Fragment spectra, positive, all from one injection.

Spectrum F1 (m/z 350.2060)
m/z 333.2117; I 8
m/z 315.1960; I 8
m/z 305.2114; I 8
m/z 299.1269; I 29
m/z 287.2046; I 11
m/z 287.0543; I 9
m/z 281.1168; I 8
m/z 269.1935; I 12
m/z 267.1748; I 9
m/z 259.1328; I 12; ion C16H19O3+ (loss of C2H9N3O)
m/z 205.0977; I 16; ion C11H13N2O2+
m/z 191.1193; I 16
m/z 188.0709; I 30; ion C11H10NO2+
m/z 185.1290; I 20; ion C9H17N2O2+
m/z 171.0655; I 9; ion C8H11O4+
m/z 169.0496; I 9; ion C8H9O4+
m/z 166.0886; I 11
m/z 163.0756; I 10; ion C10H11O2+
m/z 158.1373; I 8
m/z 157.1336; I 69; ion C8H17N2O+
m/z 149.0599; I 24; ion C9H9O2+
m/z 145.1014; I 9; ion C11H13+
m/z 139.0393; I 29; ion C7H7O3+
m/z 137.0599; I 12; ion C8H9O2+
m/z 133.1029; I 8
m/z 131.0859; I 8; ion C10H11+
m/z 123.0442; I 26; ion C7H7O2+
m/z 121.0649; I 11; ion C8H9O+
m/z 120.0810; I 100; ion C8H10N+
m/z 116.0708; I 8; ion C5H10NO2+
m/z 111.0443; I 8; ion C6H7O2+
m/z 107.0856; I 11; ion C8H11+
m/z 93.0699; I 8; ion C7H9+
m/z 86.0965; I 80; ion C5H12N+
m/z 72.0810; I 9; ion C4H10N+
m/z 70.0654; I 12; ion C4H8N+
Result: Likely formula C18H27N3O4 ([M+H]+, ion C18H28N3O4+). A better scan would help confirm this. Estimated probability 0.82. Retention time: 2.6 min.
Candidates for C18H27N3O4 [M+H]+, with the chance of each: Ala-Ile-Phe, CCC(C)C(NC(=O)C(C)N)C(=O)NC(Cc1ccccc1)C(=O)O 0.07; Leu-Ala-Phe, CC(C)CC(N)C(=O)NC(C)C(=O)NC(Cc1ccccc1)C(=O)O 0.04; none of these 0.89

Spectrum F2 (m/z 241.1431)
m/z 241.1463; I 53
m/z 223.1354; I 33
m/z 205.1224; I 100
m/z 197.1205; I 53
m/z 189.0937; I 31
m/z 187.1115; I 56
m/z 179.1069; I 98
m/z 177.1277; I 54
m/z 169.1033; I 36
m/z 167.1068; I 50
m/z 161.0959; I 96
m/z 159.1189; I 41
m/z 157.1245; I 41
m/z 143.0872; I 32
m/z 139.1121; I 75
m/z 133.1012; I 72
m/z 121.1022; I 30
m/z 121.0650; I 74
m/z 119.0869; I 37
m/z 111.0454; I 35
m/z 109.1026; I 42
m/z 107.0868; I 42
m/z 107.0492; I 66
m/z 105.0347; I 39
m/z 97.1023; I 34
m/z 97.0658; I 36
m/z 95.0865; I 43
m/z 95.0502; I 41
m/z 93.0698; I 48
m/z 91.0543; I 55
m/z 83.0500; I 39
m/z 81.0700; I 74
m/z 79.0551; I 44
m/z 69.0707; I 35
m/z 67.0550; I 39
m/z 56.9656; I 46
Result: Mass differences fit 2 H2O to 205.1224, 3 H2O to 187.1115, CH2O2 + H2O to 177.1277, C6H10O4 to 95.0865. By mass alone: 139.1121 C9H15O+, 133.1012 C10H13+, 121.1022 C9H13+, 97.1023 C7H13+, 97.0658 C6H9O+, 95.0865 C7H11+, 95.0502 C6H7O+, 93.0698 C7H9+, 91.0543 C7H7+, 83.0500 C5H7O+, 81.0700 C6H9+, 79.0551 C6H7+, 69.0707 C5H9+, 67.0550 C5H7+. Retention time: 2.6 min.

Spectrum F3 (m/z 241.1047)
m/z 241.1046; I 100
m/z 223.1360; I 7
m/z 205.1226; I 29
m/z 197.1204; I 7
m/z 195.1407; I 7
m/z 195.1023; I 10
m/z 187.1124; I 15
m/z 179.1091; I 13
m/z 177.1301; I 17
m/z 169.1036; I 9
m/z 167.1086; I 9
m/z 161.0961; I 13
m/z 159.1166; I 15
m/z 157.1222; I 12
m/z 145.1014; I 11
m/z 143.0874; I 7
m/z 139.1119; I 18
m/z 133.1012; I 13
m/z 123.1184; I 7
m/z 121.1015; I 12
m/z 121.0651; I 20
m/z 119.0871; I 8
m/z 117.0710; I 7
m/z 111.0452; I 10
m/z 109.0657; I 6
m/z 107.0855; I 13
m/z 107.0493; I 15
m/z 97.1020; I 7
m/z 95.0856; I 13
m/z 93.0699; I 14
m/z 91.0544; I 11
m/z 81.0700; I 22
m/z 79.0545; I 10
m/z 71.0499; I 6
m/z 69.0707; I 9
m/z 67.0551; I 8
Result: By mass alone: 97.1020 C7H13+, 95.0856 C7H11+, 91.0544 C7H7+, 81.0700 C6H9+, 79.0545 C6H7+, 71.0499 C4H7O+, 69.0707 C5H9+, 67.0551 C5H7+. Retention time: 2.6 min.

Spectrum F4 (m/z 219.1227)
m/z 201.0941; I 3
m/z 189.0911; I 9
m/z 175.1143; I 4
m/z 175.0775; I 4
m/z 174.1208; I 15
m/z 174.0703; I 3
m/z 173.1174; I 100; ion C9H17O3+ (loss of CH2O2)
m/z 173.0966; I 3
m/z 161.0599; I 8
m/z 159.0821; I 3
m/z 157.1032; I 4
m/z 157.0668; I 3
m/z 156.1102; I 5
m/z 155.1067; I 35; ion C9H15O2+ (loss of CH2O2 + H2O)
m/z 147.1171; I 10
m/z 147.0442; I 9
m/z 137.0963; I 7; ion C9H13O+ (loss of CH6O4)
m/z 133.1031; I 3
m/z 133.0667; I 3
m/z 131.0873; I 4
m/z 119.0859; I 11; ion C9H11+
m/z 111.0817; I 3
m/z 110.1047; I 6
m/z 109.1013; I 71; ion C8H13+
m/z 109.0286; I 8; ion C6H5O2+
m/z 107.0869; I 3
m/z 107.0494; I 4; ion C7H7O+
m/z 105.0700; I 6; ion C8H9+
m/z 95.0855; I 5; ion C7H11+
m/z 93.0701; I 5; ion C7H9+
m/z 91.0543; I 6; ion C7H7+
m/z 83.0856; I 5; ion C6H11+
m/z 81.0700; I 7; ion C6H9+
m/z 71.0499; I 3
m/z 67.0546; I 28; ion C5H7+
m/z 55.0551; I 4
Result: [M+H]+ of C10H18O5; best candidate, uncertain: 2-Hydroxydecanedioic acid, O=C(O)CCCCCCCC(O)C(=O)O. Estimated probability 0.55. Retention time: 2.6 min.
Candidates for C10H18O5 [M+H]+, with the chance of each: 2-Hydroxydecanedioic acid, O=C(O)CCCCCCCC(O)C(=O)O 0.55; none of these 0.45

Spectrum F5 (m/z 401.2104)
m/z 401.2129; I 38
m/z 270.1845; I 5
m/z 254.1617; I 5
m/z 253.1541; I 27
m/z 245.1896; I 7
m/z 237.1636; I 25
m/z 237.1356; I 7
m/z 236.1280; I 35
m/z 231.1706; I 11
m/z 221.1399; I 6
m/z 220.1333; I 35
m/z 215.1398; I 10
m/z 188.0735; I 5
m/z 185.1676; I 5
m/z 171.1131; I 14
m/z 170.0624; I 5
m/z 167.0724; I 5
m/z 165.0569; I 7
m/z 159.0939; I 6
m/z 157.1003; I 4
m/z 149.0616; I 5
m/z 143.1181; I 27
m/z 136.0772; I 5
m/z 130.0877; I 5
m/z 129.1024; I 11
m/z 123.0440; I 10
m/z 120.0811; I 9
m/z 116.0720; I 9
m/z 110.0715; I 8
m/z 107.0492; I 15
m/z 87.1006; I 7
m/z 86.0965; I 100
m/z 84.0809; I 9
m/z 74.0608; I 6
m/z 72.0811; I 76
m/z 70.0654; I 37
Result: By mass alone: 120.0811 C8H10N+, 86.0965 C5H12N+, 84.0809 C5H10N+, 74.0608 C3H8NO+, 72.0811 C4H10N+, 70.0654 C4H8N+. Ranked ion formulas (unconfirmed): C19H33N2O5S+, score 0.22. Retention time: 2.6 min.

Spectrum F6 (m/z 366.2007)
m/z 349.2151; I 3
m/z 349.1791; I 4
m/z 347.1848; I 5
m/z 331.1915; I 10
m/z 319.1951; I 3
m/z 313.1833; I 4
m/z 303.1969; I 3
m/z 285.1846; I 6
m/z 267.1746; I 4
m/z 224.2010; I 5; ion C14H26NO+
m/z 207.1132; I 3
m/z 202.1302; I 2
m/z 201.1237; I 21; ion C9H17N2O3+
m/z 174.1323; I 10
m/z 173.1286; I 100; ion C8H17N2O2+
m/z 166.0864; I 12; ion C9H12NO2+
m/z 145.1015; I 4
m/z 139.0505; I 7; ion C6H7N2O2+
m/z 137.0458; I 3
m/z 128.1071; I 5; ion C7H14NO+
m/z 126.0221; I 4
m/z 121.1026; I 3
m/z 121.0397; I 3
m/z 120.0809; I 19; ion C8H10N+
m/z 119.0857; I 3
m/z 110.0714; I 4; ion C5H8N3+
m/z 107.0856; I 4
m/z 95.0855; I 4
m/z 93.0699; I 3
m/z 87.0553; I 9; ion C3H7N2O+
m/z 86.0965; I 38; ion C5H12N+
m/z 84.0815; I 3
m/z 81.0701; I 4
m/z 72.0809; I 4; ion C4H10N+
m/z 70.0655; I 5; ion C4H8N+
m/z 60.0448; I 8; ion C2H6NO+
Result: [M+H]+ of C18H27N3O5; a weak lead is Ser-Leu-Phe, CC(C)CC(NC(=O)C(N)CO)C(=O)NC(Cc1ccccc1)C(=O)O or something close to it. Class: Polypeptides. Estimated probability 0.52. Retention time: 2.6 min.
Candidates for C18H27N3O5 [M+H]+, with the chance of each: Ser-Ile-Phe, CCC(C)C(NC(=O)C(N)CO)C(=O)NC(Cc1ccccc1)C(=O)O 0.23; Ser-Leu-Phe, CC(C)CC(NC(=O)C(N)CO)C(=O)NC(Cc1ccccc1)C(=O)O 0.13; none of these 0.64

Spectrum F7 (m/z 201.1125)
m/z 174.1207; I 9
m/z 174.0914; I 7
m/z 173.1174; I 68; ion C9H17O3+ (loss of CO)
m/z 156.1103; I 2
m/z 155.1067; I 24; ion C9H15O2+ (loss of CH2O2)
m/z 137.0964; I 9; ion C9H13O+ (loss of CH2O2 + H2O)
m/z 119.0857; I 10; ion C9H11+ (loss of CH6O4)
m/z 114.0551; I 2
m/z 111.0806; I 3
m/z 110.1046; I 10
m/z 109.1013; I 100; ion C8H13+ (loss of C2H4O4)
m/z 95.0854; I 5; ion C7H11+
m/z 93.0699; I 3
m/z 91.0543; I 3
m/z 86.0963; I 3
m/z 85.0650; I 2
m/z 83.0856; I 5; ion C6H11+
m/z 81.0699; I 6; ion C6H9+
m/z 71.0494; I 3
m/z 68.0578; I 3
m/z 67.0546; I 45; ion C5H7+
m/z 59.0496; I 3
m/z 55.0547; I 2
Result: [M+H]+ of C10H16O4; best candidate, uncertain: Camphoric acid, CC1(C(=O)O)CCC(C(=O)O)C1(C)C. Estimated probability 0.62. Retention time: 2.6 min.
Candidates for C10H16O4 [M+H]+, with the chance of each: Camphoric acid, CC1(C(=O)O)CCC(C(=O)O)C1(C)C 0.62; none of these 0.38

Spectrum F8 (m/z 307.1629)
m/z 290.1481; I 2
m/z 289.1529; I 2
m/z 183.1383; I 3
m/z 183.0852; I 4
m/z 182.0814; I 27; ion C9H12NO3+
m/z 170.0816; I 5; ion C8H12NO3+
m/z 165.1274; I 9; ion C11H17O+
m/z 165.0743; I 13
m/z 164.0706; I 100; ion C9H10NO2+
m/z 153.0750; I 2
m/z 152.0707; I 16; ion C8H10NO2+
m/z 147.1170; I 10; ion C11H15+
m/z 139.0952; I 3
m/z 138.0916; I 31; ion C8H12NO+
m/z 136.0760; I 12; ion C8H10NO+
m/z 126.0915; I 5; ion C7H12NO+
m/z 126.0221; I 27
m/z 124.0759; I 3
m/z 123.1170; I 7; ion C9H15+
m/z 123.0820; I 2
m/z 121.1014; I 3
m/z 119.0857; I 2
m/z 109.0649; I 3
m/z 107.0856; I 4; ion C8H11+
m/z 105.0701; I 3
m/z 95.0855; I 4
m/z 93.0700; I 2
m/z 86.0966; I 4; ion C5H12N+
m/z 85.0649; I 3
m/z 81.0700; I 7; ion C6H9+
m/z 69.0701; I 3
Result: Best ion formula, uncertain: C14H24N2NaO4+. Another ion of the same compound would help confirm this. Estimated probability 0.80. Retention time: 2.6 min.

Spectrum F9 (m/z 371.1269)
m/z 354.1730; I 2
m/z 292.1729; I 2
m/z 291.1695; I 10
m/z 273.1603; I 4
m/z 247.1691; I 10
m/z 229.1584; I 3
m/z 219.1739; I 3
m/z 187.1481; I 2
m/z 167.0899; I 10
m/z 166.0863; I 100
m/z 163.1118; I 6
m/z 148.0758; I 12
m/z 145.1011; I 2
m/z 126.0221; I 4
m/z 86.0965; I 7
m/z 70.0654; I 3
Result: By mass alone: 86.0965 C5H12N+. Ranked ion formulas (unconfirmed): C16H23N2O6S+, score 0.13. Retention time: 2.6 min.

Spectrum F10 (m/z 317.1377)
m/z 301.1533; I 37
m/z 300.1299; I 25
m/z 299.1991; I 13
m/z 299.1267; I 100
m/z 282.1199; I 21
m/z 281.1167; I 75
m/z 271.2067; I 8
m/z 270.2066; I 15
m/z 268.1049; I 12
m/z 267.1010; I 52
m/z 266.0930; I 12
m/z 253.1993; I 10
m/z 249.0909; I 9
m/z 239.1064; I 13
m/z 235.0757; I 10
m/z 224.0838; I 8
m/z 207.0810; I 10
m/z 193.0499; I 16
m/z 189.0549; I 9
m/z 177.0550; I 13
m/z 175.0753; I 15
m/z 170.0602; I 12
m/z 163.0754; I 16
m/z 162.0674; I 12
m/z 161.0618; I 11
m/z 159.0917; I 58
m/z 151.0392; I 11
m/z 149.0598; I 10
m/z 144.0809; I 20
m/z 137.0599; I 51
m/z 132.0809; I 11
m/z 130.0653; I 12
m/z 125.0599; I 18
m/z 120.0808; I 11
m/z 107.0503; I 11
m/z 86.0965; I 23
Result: Mass differences fit H2O to 299.1267, 2 H2O to 281.1167. By mass alone: 159.0917 C10H11N2+, 144.0809 C10H10N+, 132.0809 C9H10N+, 130.0653 C9H8N+, 120.0808 C8H10N+, 86.0965 C5H12N+. Ranked ion formulas (unconfirmed): C12H22N4O4P+, score 0.45. Retention time: 2.6 min.

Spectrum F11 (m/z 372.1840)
m/z 372.1841; I 44; ion C18H30NO5S+ precursor
m/z 354.1734; I 21; ion C18H28NO4S+ (loss of H2O)
m/z 248.1727; I 18
m/z 247.1690; I 100; ion C16H23O2+
m/z 247.1433; I 6
m/z 247.1339; I 6; ion C15H19O3+
m/z 229.1585; I 23; ion C16H21O+
m/z 219.1743; I 27; ion C15H23O+
m/z 211.1482; I 8; ion C16H19+
m/z 205.1592; I 6; ion C14H21O+
m/z 201.1641; I 14; ion C15H21+
m/z 193.1228; I 11; ion C12H17O2+
m/z 191.1069; I 11; ion C12H15O2+
m/z 187.1483; I 25; ion C14H19+
m/z 187.1121; I 6; ion C13H15O+
m/z 167.0905; I 7
m/z 166.0863; I 27; ion C9H12NO2+
m/z 164.1151; I 9
m/z 163.1117; I 72; ion C11H15O+
m/z 159.1169; I 7; ion C12H15+
m/z 149.0962; I 6; ion C10H13O+
m/z 147.1168; I 6; ion C11H15+
m/z 145.1014; I 18; ion C11H13+
m/z 135.1171; I 9; ion C10H15+
m/z 135.0806; I 15; ion C9H11O+
m/z 131.0858; I 7; ion C10H11+
m/z 126.0222; I 27; ion C2H8NO3S+
m/z 121.1015; I 7; ion C9H13+
m/z 121.0650; I 20; ion C8H9O+
m/z 119.0857; I 6; ion C9H11+
m/z 110.0715; I 7
m/z 107.0857; I 9; ion C8H11+
m/z 93.0700; I 7; ion C7H9+
m/z 86.0965; I 32; ion C5H12N+
m/z 72.0810; I 6; ion C4H10N+
m/z 70.0654; I 18; ion C4H8N+
Result: Likely formula C18H29NO5S ([M+H]+, ion C18H30NO5S+). Estimated probability 0.76. Retention time: 2.6 min.

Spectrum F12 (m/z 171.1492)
m/z 171.1493; I 100; ion C9H19N2O+ precursor
m/z 155.0726; I 2
m/z 154.0881; I 4
m/z 150.0142; I 31
m/z 149.9622; I 2
m/z 148.9771; I 26
m/z 135.0811; I 3
m/z 132.0038; I 7
m/z 130.9666; I 8
m/z 126.0928; I 4
m/z 125.9627; I 5
m/z 125.0978; I 2
m/z 122.0195; I 18
m/z 112.0766; I 2
m/z 111.0819; I 4
m/z 111.0453; I 5
m/z 109.1014; I 29; ion C8H13+ (loss of CH6N2O)
m/z 109.0658; I 2
m/z 107.9514; I 2
m/z 107.0865; I 4; ion C8H11+ (loss of CH8N2O)
m/z 97.1017; I 3
m/z 95.0864; I 5; ion C7H11+ (loss of C2H8N2O)
m/z 93.0707; I 2
m/z 89.9406; I 2
m/z 89.0710; I 82; ion C3H9N2O+ (loss of C6H10)
m/z 86.0964; I 8; ion C5H12N+ (loss of C4H7NO)
m/z 85.0655; I 2
m/z 83.0857; I 21; ion C6H11+ (loss of C3H8N2O)
m/z 83.0499; I 2
m/z 81.0705; I 6; ion C6H9+ (loss of C3H10N2O)
m/z 79.0550; I 4; ion C6H7+ (loss of C3H12N2O)
m/z 72.0447; I 59; ion C3H6NO+ (loss of C6H13N)
m/z 69.0705; I 2
m/z 67.0545; I 21; ion C5H7+
m/z 56.9657; I 2
m/z 55.0547; I 10; ion C4H7+
Result: [M+H]+ of C9H18N2O; best candidate, uncertain: 3-Cyclohexyl-1,1-dimethylurea, CN(C)C(=O)NC1CCCCC1. Estimated probability 0.61. Retention time: 2.6 min.
Candidates for C9H18N2O [M+H]+, with the chance of each: 3-Cyclohexyl-1,1-dimethylurea, CN(C)C(=O)NC1CCCCC1 0.61; none of these 0.39

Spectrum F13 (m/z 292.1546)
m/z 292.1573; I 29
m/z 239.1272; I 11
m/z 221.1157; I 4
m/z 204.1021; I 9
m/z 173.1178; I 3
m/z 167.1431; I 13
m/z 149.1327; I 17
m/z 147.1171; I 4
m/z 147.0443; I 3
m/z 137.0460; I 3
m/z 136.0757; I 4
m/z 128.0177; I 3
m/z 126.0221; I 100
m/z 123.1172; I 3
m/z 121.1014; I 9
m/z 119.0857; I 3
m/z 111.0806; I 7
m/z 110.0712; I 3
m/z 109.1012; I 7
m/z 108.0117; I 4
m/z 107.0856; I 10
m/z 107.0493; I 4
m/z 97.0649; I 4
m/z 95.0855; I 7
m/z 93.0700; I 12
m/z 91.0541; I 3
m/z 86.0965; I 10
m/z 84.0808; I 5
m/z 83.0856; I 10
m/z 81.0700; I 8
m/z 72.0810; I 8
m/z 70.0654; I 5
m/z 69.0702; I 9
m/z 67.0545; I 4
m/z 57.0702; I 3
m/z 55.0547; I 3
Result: By mass alone: 149.1327 C11H17+, 121.1014 C9H13+, 109.1012 C8H13+, 107.0856 C8H11+, 95.0855 C7H11+, 93.0700 C7H9+, 86.0965 C5H12N+, 83.0856 C6H11+, 81.0700 C6H9+, 72.0810 C4H10N+, 70.0654 C4H8N+, 69.0702 C5H9+. Retention time: 2.6 min.

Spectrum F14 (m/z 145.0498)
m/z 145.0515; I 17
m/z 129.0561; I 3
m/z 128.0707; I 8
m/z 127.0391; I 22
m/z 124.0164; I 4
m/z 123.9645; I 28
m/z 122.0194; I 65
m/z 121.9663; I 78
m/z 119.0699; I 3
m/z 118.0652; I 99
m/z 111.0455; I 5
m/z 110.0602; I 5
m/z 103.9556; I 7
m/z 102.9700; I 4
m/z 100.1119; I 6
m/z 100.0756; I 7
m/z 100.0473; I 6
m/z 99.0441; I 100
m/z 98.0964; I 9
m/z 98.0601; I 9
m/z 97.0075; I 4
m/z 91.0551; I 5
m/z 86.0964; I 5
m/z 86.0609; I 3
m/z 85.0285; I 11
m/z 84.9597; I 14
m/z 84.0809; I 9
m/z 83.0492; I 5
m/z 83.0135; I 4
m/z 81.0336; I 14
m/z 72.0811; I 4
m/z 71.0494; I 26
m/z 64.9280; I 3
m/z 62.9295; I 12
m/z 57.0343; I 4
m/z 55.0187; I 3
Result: The ion is C6H9O4+. Some main peaks are unassigned, so the spectrum may be mixed. Retention time: 2.6 min.

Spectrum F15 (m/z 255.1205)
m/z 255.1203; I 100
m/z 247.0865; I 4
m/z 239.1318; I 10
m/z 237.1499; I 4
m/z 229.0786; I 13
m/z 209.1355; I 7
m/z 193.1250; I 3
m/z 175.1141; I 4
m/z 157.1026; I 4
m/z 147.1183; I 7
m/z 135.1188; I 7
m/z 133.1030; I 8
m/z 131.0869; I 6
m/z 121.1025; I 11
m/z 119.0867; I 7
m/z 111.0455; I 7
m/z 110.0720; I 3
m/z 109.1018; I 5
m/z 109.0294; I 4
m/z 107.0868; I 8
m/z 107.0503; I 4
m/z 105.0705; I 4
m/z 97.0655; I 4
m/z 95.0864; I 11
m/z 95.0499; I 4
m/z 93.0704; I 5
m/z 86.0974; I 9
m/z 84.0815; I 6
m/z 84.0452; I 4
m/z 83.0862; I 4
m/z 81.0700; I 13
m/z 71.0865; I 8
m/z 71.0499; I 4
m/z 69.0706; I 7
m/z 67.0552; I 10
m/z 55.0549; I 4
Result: By mass alone: 109.1018 C8H13+, 105.0705 C8H9+, 97.0655 C6H9O+, 95.0864 C7H11+, 93.0704 C7H9+, 84.0815 C5H10N+, 84.0452 C4H6NO+, 83.0862 C6H11+, 81.0700 C6H9+, 71.0865 C5H11+, 71.0499 C4H7O+, 69.0706 C5H9+, 67.0552 C5H7+, 55.0549 C4H7+. Retention time: 2.5 min.

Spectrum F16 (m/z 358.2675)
m/z 342.1426; I 2
m/z 287.2048; I 4
m/z 269.1898; I 9
m/z 245.1897; I 7; ion C17H25O+
m/z 241.1991; I 2
m/z 235.0998; I 3
m/z 234.0788; I 4
m/z 233.1570; I 2
m/z 233.1206; I 3
m/z 228.1823; I 3
m/z 227.1755; I 16; ion C12H23N2O2+
m/z 217.1256; I 2
m/z 200.1844; I 5
m/z 199.1808; I 35; ion C11H23N2O+
m/z 191.0728; I 2
m/z 189.1303; I 3
m/z 175.0757; I 4; ion C11H11O2+
m/z 163.0751; I 4; ion C10H11O2+
m/z 147.0826; I 2
m/z 138.0634; I 5
m/z 137.0599; I 50; ion C8H9O2+
m/z 133.1031; I 2
m/z 132.1038; I 3
m/z 131.0871; I 2
m/z 126.0219; I 6
m/z 120.0822; I 3
m/z 116.0721; I 3
m/z 110.0713; I 4
m/z 109.0659; I 2
m/z 95.0865; I 2
m/z 87.0998; I 6
m/z 86.0965; I 100; ion C5H12N+
m/z 81.0708; I 3
m/z 72.0811; I 4; ion C4H10N+
m/z 70.0654; I 6; ion C4H8N+
m/z 69.0702; I 3
Result: [M+H]+ of C18H35N3O4; a weak lead is Leu-Leu-Ile, CCC(C)C(NC(=O)C(CC(C)C)NC(=O)C(N)CC(C)C)C(=O)O or something close to it. Estimated probability 0.51. Retention time: 2.6 min.
Candidates for C18H35N3O4 [M+H]+, with the chance of each: Leu-leu-leu, CC(C)CC(N)C(=O)NC(CC(C)C)C(=O)NC(CC(C)C)C(=O)O 0.12; Leu-Leu-Ile, CCC(C)C(NC(=O)C(CC(C)C)NC(=O)C(N)CC(C)C)C(=O)O 0.05; Ile-Ile-Ile, CCC(C)C(N)C(=O)NC(C(=O)NC(C(=O)O)C(C)CC)C(C)CC 0.04; Leu-Ile-Leu, CCC(C)C(NC(=O)C(N)CC(C)C)C(=O)NC(CC(C)C)C(=O)O 0.04; Ile-Ile-Leu, CCC(C)C(N)C(=O)NC(C(=O)NC(CC(C)C)C(=O)O)C(C)CC 0.03; none of these 0.72

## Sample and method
Organism: Mus musculus
Acquired on: Q-Exactive
Study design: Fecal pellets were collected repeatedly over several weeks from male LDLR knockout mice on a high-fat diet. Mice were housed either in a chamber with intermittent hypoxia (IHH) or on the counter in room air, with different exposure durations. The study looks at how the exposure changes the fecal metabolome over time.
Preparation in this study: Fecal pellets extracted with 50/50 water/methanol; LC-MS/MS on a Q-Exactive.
Treatment: intermittent hypoxia (IHH)
Latitude and longitude as deposited: 32.84 N, 117.26 W
Setting: In chamber
Time: collection 9
Genotype: LDLR knockout
Extract: 50/50 water/methanol
Cage: 9
Medium: high-fat diet
Material: feces
Dose: 4 weeks
Study: Mouse Fecal Metabolites
Keywords: Mouse, Fecal, Feces
Accession: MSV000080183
